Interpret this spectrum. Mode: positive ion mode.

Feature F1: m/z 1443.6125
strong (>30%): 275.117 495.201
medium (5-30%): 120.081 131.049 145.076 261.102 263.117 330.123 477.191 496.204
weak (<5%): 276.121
Small ions: 145.076 C9H9N2+, 120.081 C8H10N+. Elutes at 4.5 min.

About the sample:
Study organism: Alternaria
MS platform: Q Exactive
Preparation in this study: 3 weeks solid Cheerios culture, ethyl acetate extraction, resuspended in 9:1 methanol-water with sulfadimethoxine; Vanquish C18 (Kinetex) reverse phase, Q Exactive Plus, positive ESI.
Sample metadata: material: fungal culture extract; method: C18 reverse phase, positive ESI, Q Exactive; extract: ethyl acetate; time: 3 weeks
Study: Chemical and Genetic Fungal Diversity
